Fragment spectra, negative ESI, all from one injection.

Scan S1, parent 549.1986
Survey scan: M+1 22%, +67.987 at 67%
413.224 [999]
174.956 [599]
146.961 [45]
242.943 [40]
Ranked ion formulas (unconfirmed): C21H34N4O11P- (93% of fragment height). RT = 378 s CE 25.

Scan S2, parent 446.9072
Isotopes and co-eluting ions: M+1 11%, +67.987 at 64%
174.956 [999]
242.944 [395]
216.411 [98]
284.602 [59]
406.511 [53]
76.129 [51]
Likely inorganic or metal-containing ion. A better scan would help confirm this. Confidence 0.78. RT = 382 s CE 25.

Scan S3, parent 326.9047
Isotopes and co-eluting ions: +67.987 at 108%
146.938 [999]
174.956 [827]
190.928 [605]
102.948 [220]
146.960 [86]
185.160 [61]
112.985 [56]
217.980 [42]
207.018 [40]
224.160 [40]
Likely inorganic or metal-containing ion. Confidence 0.80. RT = 376 s CE 25.

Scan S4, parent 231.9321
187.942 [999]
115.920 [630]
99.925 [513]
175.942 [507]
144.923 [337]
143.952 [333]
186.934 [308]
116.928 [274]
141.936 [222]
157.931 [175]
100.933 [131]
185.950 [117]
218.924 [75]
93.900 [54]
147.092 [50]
Likely inorganic or metal-containing ion. Confidence 0.80. RT = 380 s CE 25.

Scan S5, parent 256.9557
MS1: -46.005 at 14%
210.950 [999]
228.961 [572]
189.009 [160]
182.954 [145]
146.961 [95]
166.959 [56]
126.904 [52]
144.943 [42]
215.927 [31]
Likely inorganic or metal-containing ion. Confidence 0.80. RT = 376 s CE 25.

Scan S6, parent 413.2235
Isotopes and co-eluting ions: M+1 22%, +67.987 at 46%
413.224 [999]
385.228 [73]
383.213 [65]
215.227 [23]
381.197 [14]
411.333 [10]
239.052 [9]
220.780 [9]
Neutral losses: CO to 385.228, CH2O to 383.213, CH4O to 381.197. RT = 381 s CE 25.

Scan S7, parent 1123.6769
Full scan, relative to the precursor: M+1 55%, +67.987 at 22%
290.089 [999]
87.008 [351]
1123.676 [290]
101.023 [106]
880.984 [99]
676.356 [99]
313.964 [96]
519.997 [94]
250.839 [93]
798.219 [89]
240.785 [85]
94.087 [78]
Tentatively GM3 d18:1/14:0, CCCCCCCCCCCCCC=CC(O)C(COC1OC(CO)C(OC2OC(CO)C(O)C(OC3(C(=O)O)CC(O)C(NC(C)=O)C(C(O)C(O)CO)O3)C2O)C(O)C1O)NC(=O)CCCCCCCCCCCCC or a related isomer (C55H100N2O21, [M-H]-). A better scan would help confirm this. Confidence 0.50. RT = 381 s CE 25.
Fragment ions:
1123.676 = C55H99N2O21- (precursor)
676.356 = C32H54NO14-
313.964 = C6H4NO14-
290.089 = C11H16NO8-
87.008 = C3H3O3-
Ranked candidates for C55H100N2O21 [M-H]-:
GM3 d20:1/12:0, CCCCCCCCCCCCCCCC=CC(O)C(COC1OC(CO)C(OC2OC(CO)C(O)C(OC3(C(=O)O)CC(O)C(NC(C)=O)C(C(O)C(O)CO)O3)C2O)C(O)C1O)NC(=O)CCCCCCCCCCC (0.25)
GM3 d18:1/14:0, CCCCCCCCCCCCCC=CC(O)C(COC1OC(CO)C(OC2OC(CO)C(O)C(OC3(C(=O)O)CC(O)C(NC(C)=O)C(C(O)C(O)CO)O3)C2O)C(O)C1O)NC(=O)CCCCCCCCCCCCC (0.16)
GM3 d18:0/14:1, CCCCC=CCCCCCCCC(=O)NC(COC1OC(CO)C(OC2OC(CO)C(O)C(OC3(C(=O)O)CC(O)C(NC(C)=O)C(C(O)C(O)CO)O3)C2O)C(O)C1O)C(O)CCCCCCCCCCCCCCC (0.10)
something else (0.49)

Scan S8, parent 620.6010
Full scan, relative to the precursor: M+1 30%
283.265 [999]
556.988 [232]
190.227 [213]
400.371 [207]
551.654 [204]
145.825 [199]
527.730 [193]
Tentative composition C40H78NO3-. Much of the strong signal is not assigned to this ion. RT = 378 s CE 25.

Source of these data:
Source: Homo sapiens
MS platform: ABI Sciex 6600 TripleTOF
Preparation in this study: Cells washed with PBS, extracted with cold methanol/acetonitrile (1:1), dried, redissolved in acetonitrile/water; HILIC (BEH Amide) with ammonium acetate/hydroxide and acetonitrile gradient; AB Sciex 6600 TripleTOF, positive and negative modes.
This injection: material: Cultured cells; genotype: wild type; strain: PLC/PRF/5 (PLC) hepatocellular carcinoma cell line; chromatography: HILIC; ACQUITY UPLC BEH Amide (100 x 2.1mm,1.7um)
Dataset: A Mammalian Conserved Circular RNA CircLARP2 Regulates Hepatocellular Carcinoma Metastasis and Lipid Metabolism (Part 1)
